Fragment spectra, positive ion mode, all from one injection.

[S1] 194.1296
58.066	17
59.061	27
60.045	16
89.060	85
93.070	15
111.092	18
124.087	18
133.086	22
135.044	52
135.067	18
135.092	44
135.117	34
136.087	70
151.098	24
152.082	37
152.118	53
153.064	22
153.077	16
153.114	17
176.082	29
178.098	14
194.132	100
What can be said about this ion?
Mass differences fit C2H2O to 152.118, C3H6 to 152.082. Fragments with one fitting formula: 152.118 C8H14N3+, 136.087 C7H10N3+, 135.117 C10H15+, 135.092 C8H11N2+, 111.092 C6H11N2+, 93.070 C7H9+, 60.045 C2H6NO+, 59.061 C2H7N2+, 58.066 C3H8N+. Retention time: 7.5 min.

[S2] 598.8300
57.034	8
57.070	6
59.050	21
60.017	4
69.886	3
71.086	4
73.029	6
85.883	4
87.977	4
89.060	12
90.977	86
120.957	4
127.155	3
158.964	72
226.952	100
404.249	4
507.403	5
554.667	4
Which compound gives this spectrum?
Reads as inorganic or metal-containing ion. Retention time: 7.5 min.

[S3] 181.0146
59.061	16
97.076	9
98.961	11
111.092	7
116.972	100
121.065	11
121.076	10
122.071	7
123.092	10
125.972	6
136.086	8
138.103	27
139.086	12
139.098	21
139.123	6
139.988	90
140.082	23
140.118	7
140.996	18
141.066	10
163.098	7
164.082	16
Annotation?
Reads as nickel adduct ion (NiC6H9N3+). Retention time: 7.5 min.

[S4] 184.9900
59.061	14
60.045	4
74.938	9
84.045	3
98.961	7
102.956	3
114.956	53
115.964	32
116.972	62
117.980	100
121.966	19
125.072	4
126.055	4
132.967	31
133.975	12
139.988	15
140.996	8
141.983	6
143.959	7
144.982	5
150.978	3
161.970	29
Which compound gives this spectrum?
Reads as inorganic or metal-containing ion. Retention time: 7.6 min.

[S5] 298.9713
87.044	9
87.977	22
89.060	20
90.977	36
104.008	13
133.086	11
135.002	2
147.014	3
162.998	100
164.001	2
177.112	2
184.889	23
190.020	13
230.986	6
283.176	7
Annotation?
Fragments with one fitting formula: 89.060 C4H9O2+, 87.044 C4H7O2+. Retention time: 7.6 min.

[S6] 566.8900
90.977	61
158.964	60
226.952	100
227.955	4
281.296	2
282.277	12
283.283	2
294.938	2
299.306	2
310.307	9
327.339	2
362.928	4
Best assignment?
Reads as salt cluster ion (C8O8F12Na5+). Retention time: 7.6 min.

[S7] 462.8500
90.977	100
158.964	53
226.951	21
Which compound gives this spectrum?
Reads as salt cluster ion (C4H8O10Cl2Na6K+). Retention time: 7.6 min.

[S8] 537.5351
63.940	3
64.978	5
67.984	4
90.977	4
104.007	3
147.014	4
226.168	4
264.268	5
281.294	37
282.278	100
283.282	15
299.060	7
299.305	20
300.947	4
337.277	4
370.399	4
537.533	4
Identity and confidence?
Tentatively N-[2-(hexadecanoylamino)ethyl]hexadecanamide, CCCCCCCCCCCCCCCC(=O)NCCNC(=O)CCCCCCCCCCCCCCC or a related isomer (C34H68N2O2, [M+H]+). Retention time: 7.6 min.
Chance of each structure for C34H68N2O2 [M+H]+: N-[2-(hexadecanoylamino)ethyl]hexadecanamide, CCCCCCCCCCCCCCCC(=O)NCCNC(=O)CCCCCCCCCCCCCCC 0.66 | something else 0.34
Peaks: 264.268 = C18H34N+ | 281.294 = C18H37N2+ | 282.278 = C18H36NO+ | 299.305 = C18H39N2O+ | 537.533 = precursor

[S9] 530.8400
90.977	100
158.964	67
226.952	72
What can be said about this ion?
Reads as salt cluster ion (C5H9O12Cl2Na7K+). Retention time: 7.7 min.

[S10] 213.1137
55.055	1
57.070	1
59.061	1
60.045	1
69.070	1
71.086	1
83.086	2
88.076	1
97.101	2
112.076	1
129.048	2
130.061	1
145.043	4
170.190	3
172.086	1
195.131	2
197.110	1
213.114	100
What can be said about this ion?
Tentative composition C12H13N4+. This ion alone may not settle the call. Retention time: 7.7 min.

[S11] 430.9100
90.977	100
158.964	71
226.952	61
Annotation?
Reads as inorganic or metal-containing ion. Retention time: 7.7 min.

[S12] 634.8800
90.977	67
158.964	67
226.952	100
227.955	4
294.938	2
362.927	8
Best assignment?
Reads as inorganic or metal-containing ion. Retention time: 7.7 min.

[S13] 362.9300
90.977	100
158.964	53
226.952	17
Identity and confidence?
Reads as salt cluster ion (C2H9O10SNa6+). Retention time: 7.7 min.

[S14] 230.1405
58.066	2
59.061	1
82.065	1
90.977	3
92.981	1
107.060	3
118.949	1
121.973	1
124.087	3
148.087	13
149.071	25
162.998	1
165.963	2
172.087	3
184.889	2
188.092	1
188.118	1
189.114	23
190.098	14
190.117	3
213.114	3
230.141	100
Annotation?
Tentative composition C12H16N5+. Retention time: 7.7 min.
Peaks: 58.066 = C3H8N+ | 82.065 = C5H8N+ | 107.060 = C6H7N2+ | 124.087 = C6H10N3+ | 148.087 = C8H10N3+ (loss of C4H6N2) | 172.087 = C10H10N3+ (loss of C2H6N2) | 189.114 = C10H13N4+ (loss of C2H3N) | 213.114 = C12H13N4+ (loss of NH3) | 230.141 = precursor

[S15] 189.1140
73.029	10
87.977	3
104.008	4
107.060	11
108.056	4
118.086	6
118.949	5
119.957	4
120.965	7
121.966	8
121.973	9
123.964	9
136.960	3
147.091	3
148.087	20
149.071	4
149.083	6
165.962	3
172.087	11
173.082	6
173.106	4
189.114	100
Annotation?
Composition C10H13N4+; not identified further. May be an in-source fragment. Retention time: 7.7 min.

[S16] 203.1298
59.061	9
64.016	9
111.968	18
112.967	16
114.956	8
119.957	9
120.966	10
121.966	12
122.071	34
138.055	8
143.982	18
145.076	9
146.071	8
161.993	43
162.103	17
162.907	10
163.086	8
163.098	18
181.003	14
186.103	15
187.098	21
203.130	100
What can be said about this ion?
Tentative composition C11H15N4+. Retention time: 7.7 min.

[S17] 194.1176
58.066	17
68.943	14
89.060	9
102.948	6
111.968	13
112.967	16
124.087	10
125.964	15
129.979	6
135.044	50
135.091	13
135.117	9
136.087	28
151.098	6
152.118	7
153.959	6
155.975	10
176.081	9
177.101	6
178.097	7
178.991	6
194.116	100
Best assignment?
Ion C11H16NO2+, likely [M+H]+ of C11H15NO2; structure open. Retention time: 7.7 min.

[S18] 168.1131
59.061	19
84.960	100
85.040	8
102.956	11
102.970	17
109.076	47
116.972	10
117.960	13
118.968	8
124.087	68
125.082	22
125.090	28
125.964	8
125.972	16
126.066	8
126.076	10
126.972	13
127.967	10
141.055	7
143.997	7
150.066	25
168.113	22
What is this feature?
Ion C8H14N3O+, likely [M+H]+ of C8H13N3O; structure open. Some main peaks are unassigned, so the spectrum may be mixed. Retention time: 7.7 min.

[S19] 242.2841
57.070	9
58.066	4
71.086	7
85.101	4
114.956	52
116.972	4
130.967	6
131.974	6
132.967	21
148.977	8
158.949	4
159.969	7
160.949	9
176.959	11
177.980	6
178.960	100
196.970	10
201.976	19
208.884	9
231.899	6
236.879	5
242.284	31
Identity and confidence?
Composition C16H36N+; not identified further. A better scan would help confirm this. Some main peaks are unassigned, so the spectrum may be mixed. Retention time: 7.7 min.

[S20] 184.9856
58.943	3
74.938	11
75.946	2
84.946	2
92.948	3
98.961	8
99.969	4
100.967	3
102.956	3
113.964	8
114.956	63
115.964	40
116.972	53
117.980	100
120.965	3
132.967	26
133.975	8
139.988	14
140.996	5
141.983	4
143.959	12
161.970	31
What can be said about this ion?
Reads as inorganic or metal-containing ion. Retention time: 7.7 min.

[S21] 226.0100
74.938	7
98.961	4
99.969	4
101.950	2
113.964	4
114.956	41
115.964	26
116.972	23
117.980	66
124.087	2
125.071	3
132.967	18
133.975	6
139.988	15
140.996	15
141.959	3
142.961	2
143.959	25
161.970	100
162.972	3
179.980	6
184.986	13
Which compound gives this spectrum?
Reads as inorganic or metal-containing ion. Retention time: 7.7 min.

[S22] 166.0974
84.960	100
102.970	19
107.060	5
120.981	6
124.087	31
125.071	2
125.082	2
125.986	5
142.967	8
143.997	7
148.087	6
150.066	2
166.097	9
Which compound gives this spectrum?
Tentative composition C8H12N3O+. A better scan would help confirm this. Some main peaks are unassigned, so the spectrum may be mixed. Retention time: 7.7 min.

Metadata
Sample origin: Homo sapiens
Mass spectrometer: Q Exactive
Sample: material: feces; method: C18 reverse phase, positive ESI, Q Exactive; extract: ethanol-water (9:1); time: day 7
Keywords: SEED, untargeted metabolomics, fecal
Repository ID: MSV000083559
